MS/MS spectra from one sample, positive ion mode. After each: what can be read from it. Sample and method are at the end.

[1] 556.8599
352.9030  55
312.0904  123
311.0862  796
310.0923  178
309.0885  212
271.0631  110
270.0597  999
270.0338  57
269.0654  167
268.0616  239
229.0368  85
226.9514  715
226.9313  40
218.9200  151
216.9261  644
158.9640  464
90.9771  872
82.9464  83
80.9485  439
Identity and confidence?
Reads as inorganic or metal-containing ion. RT = 466 s

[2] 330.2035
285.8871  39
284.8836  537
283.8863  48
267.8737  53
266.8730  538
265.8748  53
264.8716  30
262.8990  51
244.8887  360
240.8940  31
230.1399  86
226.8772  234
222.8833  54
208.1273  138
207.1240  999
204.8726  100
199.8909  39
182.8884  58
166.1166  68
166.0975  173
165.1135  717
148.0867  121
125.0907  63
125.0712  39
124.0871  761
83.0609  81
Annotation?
Low-mass fragments fit 124.0871 C6H10N3+, 83.0609 C4H7N2+. RT = 467 s

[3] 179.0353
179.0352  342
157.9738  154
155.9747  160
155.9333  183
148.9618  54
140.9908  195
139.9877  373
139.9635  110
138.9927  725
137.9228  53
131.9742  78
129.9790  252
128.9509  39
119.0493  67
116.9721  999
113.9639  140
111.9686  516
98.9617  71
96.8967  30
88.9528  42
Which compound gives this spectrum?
Reads as inorganic or metal-containing ion. RT = 467 s

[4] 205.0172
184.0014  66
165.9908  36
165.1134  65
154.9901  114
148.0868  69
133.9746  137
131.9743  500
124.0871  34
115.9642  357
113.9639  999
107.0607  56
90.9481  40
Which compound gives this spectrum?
Reads as inorganic or metal-containing ion. RT = 468 s

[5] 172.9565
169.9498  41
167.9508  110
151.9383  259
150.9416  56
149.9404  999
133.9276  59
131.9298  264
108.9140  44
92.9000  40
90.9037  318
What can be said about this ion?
Reads as inorganic or metal-containing ion. RT = 468 s

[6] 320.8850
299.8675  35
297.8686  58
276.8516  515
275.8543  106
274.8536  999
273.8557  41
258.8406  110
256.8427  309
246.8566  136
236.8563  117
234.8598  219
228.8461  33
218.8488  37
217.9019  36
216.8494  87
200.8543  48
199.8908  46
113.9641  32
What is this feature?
Reads as inorganic or metal-containing ion. RT = 468 s

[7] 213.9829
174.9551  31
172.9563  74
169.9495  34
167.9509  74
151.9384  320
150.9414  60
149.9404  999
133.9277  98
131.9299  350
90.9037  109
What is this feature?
Reads as inorganic or metal-containing ion. RT = 468 s

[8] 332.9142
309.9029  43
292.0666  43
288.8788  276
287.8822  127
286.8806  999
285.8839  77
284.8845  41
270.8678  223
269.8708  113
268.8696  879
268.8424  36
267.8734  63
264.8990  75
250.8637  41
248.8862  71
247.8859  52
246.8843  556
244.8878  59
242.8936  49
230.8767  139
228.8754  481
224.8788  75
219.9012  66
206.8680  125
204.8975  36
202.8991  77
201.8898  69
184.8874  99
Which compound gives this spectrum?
Reads as inorganic or metal-containing ion. RT = 469 s

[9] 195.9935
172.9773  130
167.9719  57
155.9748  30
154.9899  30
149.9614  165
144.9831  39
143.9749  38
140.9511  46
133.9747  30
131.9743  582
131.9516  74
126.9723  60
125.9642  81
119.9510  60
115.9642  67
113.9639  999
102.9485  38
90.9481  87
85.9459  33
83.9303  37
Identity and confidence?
Reads as inorganic or metal-containing ion. RT = 469 s

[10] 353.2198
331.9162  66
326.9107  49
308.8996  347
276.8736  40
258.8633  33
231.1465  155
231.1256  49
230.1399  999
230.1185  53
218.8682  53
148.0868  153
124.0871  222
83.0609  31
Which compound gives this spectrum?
Likely magnesium adduct ion: MgC13H35N3O4S+. RT = 469 s

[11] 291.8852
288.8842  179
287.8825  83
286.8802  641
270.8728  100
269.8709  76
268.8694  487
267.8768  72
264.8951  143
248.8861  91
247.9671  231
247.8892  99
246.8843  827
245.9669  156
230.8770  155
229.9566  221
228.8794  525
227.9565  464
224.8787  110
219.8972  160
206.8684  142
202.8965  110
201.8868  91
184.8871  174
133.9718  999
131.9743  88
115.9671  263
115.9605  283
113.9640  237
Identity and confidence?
Reads as inorganic or metal-containing ion. RT = 469 s

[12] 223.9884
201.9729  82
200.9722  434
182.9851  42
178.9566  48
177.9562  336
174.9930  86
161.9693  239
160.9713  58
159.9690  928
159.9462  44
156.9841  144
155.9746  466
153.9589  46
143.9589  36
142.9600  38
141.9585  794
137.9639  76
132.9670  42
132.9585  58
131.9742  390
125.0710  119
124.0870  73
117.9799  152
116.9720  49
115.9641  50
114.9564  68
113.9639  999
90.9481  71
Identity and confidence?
Reads as inorganic or metal-containing ion. RT = 470 s

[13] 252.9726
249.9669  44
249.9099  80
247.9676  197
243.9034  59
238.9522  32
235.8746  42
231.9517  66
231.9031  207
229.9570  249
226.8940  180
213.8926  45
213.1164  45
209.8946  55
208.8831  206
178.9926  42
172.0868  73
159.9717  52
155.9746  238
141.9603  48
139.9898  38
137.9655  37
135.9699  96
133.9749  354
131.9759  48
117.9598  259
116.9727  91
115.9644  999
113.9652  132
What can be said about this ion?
Reads as inorganic or metal-containing ion. RT = 470 s

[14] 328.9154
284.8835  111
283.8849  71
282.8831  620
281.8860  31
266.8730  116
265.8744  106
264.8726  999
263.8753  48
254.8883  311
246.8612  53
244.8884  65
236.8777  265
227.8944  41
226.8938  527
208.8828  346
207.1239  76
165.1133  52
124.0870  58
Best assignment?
Reads as inorganic or metal-containing ion. RT = 470 s

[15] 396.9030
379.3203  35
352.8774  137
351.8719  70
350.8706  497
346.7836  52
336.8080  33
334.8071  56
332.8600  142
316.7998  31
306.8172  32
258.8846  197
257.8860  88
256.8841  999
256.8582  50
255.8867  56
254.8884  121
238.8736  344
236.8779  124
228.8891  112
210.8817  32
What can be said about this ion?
Reads as inorganic or metal-containing ion. RT = 470 s

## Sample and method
Organism: Homo sapiens
Mass spectrometer: Q Exactive
Preparation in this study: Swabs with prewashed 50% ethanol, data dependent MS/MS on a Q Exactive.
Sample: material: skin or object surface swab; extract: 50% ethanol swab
Title: MS Group 4 Person 4.1 through 4.4
Repository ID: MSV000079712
